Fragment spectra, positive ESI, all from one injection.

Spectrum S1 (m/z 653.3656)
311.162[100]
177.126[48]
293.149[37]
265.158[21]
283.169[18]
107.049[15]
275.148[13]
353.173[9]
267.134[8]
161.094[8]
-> Ion formula probably C38H53O9+. Confidence 0.57. RT 12.6 min.
Peak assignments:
  107.049: C7H7O+
  177.126: C12H17O+
  265.158: C19H21O+
  275.148: C13H23O6+
  283.169: C19H23O2+
  311.162: C20H23O3+
  353.173: C22H25O4+

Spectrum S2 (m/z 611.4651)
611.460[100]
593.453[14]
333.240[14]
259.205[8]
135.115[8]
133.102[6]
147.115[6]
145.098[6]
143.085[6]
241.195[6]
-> Ion formula probably C39H63O5+. RT 12.7 min.

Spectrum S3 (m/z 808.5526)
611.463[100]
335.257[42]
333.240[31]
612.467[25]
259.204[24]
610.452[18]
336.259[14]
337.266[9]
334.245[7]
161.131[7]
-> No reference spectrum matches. Formula: undetermined. RT 12.7 min.

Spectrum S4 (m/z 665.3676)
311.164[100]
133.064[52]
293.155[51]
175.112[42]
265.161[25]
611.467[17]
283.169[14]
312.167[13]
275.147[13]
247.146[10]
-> Ion formula probably C39H53O9+. Confidence 0.57. RT 12.7 min.
Structure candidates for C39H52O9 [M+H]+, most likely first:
  CC1=CC2C(=O)C3(C=C(C)C(OC(=O)C(C)C(C)C)C3(O)C1O)C(C)CC1(OC(=O)C(C)C(C)C)C2C1(C)COC(=O)c1ccccc1 (0.29)
  not listed (0.71)
Peak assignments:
  133.064: C9H9O+
  175.112: C12H15O+
  247.146: C19H19+
  275.147: C13H23O6+
  283.169: C19H23O2+
  311.164: C20H23O3+

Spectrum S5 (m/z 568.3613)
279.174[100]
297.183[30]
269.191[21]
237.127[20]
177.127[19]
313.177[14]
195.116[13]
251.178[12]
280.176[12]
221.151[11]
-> Ion formula probably C34H50NO6+. Confidence 0.72. RT 12.7 min.
Peak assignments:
  177.127: C12H17O+
  195.116: C15H15+
  221.151: C14H21O2+
  237.127: C17H17O+
  251.178: C19H23+
  279.174: C20H23O+
  297.183: C20H25O2+
  313.177: C20H25O3+

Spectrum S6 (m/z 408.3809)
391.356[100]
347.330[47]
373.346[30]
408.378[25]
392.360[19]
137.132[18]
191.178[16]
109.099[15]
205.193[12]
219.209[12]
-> Likely formula C26H46O2 ([M+NH4]+, ion C26H50NO2+). Confidence 0.84. RT 12.8 min.
Peak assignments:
  137.132: C10H17+
  191.178: C14H23+
  205.193: C15H25+
  219.209: C16H27+
  347.330: C24H43O+ loss of C2H7NO
  373.346: C26H45O+ loss of H2O + NH3
  391.356: C26H47O2+ loss of NH3
  408.378: precursor

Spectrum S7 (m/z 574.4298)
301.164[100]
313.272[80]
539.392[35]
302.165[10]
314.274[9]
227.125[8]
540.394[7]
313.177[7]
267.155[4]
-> Ion formula probably C31H60NO8+. RT 12.8 min.
Peak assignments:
  301.164: C15H25O6+
  313.177: C20H25O3+
  313.272: C19H37O3+
  539.392: C31H55O7+ loss of H2O + NH3

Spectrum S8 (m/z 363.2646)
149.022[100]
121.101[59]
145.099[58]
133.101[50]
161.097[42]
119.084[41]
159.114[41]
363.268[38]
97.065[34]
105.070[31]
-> Ion formula probably C26H35O+. Possibly formed in the source. Confidence 0.67. RT 12.8 min.
Peak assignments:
  97.065: C6H9O+
  105.070: C8H9+
  119.084: C9H11+
  145.099: C11H13+
  363.268: precursor

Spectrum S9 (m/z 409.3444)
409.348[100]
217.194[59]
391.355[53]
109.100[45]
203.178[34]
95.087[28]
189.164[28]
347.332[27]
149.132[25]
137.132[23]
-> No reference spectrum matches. Formula: undetermined. Low-mass fragments fit 137.132 C10H17+. RT 12.9 min.

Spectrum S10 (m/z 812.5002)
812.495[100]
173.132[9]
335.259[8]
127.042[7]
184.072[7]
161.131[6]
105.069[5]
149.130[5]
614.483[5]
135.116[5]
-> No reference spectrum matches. Formula: undetermined. Low-mass fragments fit 173.132 C13H17+, 135.116 C10H15+, 105.069 C8H9+. RT 12.9 min.

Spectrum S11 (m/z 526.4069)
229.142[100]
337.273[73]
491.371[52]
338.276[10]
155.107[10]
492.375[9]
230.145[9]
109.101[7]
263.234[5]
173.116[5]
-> Likely formula C30H52O6 ([M+NH4]+, ion C30H56NO6+). Class: Glycerolipids. Confidence 0.95. RT 12.9 min.
Peak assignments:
  109.101: C8H13+
  173.116: C9H17O3+
  229.142: C12H21O4+
  263.234: C18H31O+
  337.273: C21H37O3+
  491.371: C30H51O5+ loss of H2O + NH3

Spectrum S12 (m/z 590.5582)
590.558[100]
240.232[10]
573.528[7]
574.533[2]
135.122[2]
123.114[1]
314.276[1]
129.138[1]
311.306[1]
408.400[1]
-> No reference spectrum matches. Formula: undetermined. Neutral losses: NH3 to 573.528. Low-mass fragments fit 129.138 C7H17N2+. RT 13.0 min.

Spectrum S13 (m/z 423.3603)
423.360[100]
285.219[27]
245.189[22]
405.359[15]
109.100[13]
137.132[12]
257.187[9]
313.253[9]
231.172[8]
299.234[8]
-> Ion formula probably C30H47O+. Confidence 0.82. RT 13.0 min.
Peak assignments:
  109.100: C8H13+
  137.132: C10H17+
  231.172: C16H23O+
  245.189: C17H25O+
  257.187: C18H25O+
  285.219: C20H29O+
  299.234: C21H31O+
  313.253: C22H33O+
  423.360: precursor

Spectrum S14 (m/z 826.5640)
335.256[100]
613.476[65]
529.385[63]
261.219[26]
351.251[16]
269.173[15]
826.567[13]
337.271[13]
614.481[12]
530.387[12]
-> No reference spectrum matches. Formula: undetermined. RT 13.1 min.

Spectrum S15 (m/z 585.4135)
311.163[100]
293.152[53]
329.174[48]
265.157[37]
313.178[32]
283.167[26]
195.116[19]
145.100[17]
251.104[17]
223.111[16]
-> Likely formula C36H56O6 ([M+H]+, ion C36H57O6+). Confidence 0.82. RT 13.1 min.
Peak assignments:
  145.100: C11H13+
  195.116: C15H15+
  223.111: C16H15O+
  251.104: C17H15O2+
  265.157: C19H21O+
  283.167: C19H23O2+
  293.152: C20H21O2+
  311.163: C20H23O3+
  313.178: C20H25O3+
  329.174: C20H25O4+

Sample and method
Organism or sample type: Euphorbia lathyris
MS platform: Maxis II q-TOF
Preparation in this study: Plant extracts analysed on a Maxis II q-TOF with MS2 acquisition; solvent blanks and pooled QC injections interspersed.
Study: Various plant parts
Keywords: Euphorbia, LC-MS
